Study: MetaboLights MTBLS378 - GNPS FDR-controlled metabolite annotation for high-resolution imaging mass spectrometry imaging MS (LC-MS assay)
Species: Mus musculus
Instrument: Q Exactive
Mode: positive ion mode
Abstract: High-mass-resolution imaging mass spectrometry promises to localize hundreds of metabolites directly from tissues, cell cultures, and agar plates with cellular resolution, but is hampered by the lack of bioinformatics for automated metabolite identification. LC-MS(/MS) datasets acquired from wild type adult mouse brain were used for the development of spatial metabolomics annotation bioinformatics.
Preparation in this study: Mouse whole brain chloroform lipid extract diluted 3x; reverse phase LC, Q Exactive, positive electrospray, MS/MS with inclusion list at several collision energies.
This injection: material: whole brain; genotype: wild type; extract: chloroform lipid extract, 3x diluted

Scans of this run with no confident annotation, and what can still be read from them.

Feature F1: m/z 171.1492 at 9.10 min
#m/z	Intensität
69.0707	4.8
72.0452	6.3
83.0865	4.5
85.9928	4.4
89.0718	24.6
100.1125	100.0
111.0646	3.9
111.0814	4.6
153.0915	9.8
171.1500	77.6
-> Likely formula C9H18N2O ([M+H]+, ion C9H19N2O+). A better scan would help confirm this.
Annotated peaks: 171.1500 C9H19N2O+ precursor; 111.0814 C7H11O+ (loss of C2H8N2); 100.1125 C6H14N+ (loss of C3H5NO); 89.0718 C3H9N2O+ (loss of C6H10); 83.0865 C6H11+ (loss of C3H8N2O); 72.0452 C3H6NO+ (loss of C6H13N); 69.0707 C5H9+

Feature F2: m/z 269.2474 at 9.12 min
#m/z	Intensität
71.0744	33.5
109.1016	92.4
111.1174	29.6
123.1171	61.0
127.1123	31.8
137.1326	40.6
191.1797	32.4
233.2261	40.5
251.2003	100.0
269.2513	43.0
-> Tentative composition C17H33O2+.
Annotated peaks: 233.2261 C17H29+ (loss of 2 H2O); 191.1797 C14H23+ (loss of C3H10O2); 137.1326 C10H17+; 127.1123 C8H15O+; 123.1171 C9H15+; 111.1174 C8H15+; 109.1016 C8H13+

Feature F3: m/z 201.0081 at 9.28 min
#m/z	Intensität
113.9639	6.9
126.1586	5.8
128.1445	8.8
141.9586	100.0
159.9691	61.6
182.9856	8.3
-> Reads as inorganic or metal-containing ion.

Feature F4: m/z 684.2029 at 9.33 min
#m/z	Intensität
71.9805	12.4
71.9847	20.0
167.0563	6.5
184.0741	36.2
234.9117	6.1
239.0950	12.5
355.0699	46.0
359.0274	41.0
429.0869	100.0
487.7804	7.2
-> Reads as siloxane background ion.

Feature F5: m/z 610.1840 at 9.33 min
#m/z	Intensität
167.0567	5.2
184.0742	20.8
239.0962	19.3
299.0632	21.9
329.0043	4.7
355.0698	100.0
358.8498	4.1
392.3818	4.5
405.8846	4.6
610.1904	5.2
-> Reads as siloxane background ion.

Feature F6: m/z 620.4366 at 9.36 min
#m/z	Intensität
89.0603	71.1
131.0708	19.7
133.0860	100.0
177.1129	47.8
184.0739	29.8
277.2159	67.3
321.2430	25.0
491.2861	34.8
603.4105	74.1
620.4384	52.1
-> Tentatively Igepal CA, CC(C)(C)CC(C)(C)c1ccc(OCCOCCOCCOCCOCCOCCOCCOCCOCCO)cc1 (C32H58O10, [M+NH4]+). Likely class: Benzene and substituted derivatives.
Annotated peaks: 620.4384 C32H62NO10+ precursor; 603.4105 C32H59O10+ (loss of NH3); 491.2861 C24H43O10+; 321.2430 C20H33O3+; 277.2159 C18H29O2+; 177.1129 C8H17O4+; 133.0860 C6H13O3+; 131.0708 C6H11O3+; 89.0603 C4H9O2+
Possible structures for C32H58O10 [M+NH4]+ (probability): 67% Igepal CA, CC(C)(C)CC(C)(C)c1ccc(OCCOCCOCCOCCOCCOCCOCCOCCOCCO)cc1; 6% CCCCCCCCc1ccc(OCCOCCOCCOCCOCCOCCOCCOCCOCCO)cc1; 27% something else

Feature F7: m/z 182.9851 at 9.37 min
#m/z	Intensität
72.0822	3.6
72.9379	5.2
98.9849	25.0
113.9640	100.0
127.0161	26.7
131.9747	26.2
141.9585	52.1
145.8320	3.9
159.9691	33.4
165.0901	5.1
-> Reads as inorganic or metal-containing ion.

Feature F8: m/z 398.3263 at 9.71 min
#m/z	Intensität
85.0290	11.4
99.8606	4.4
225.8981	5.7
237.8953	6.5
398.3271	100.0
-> Tentative composition C23H44NO4+.
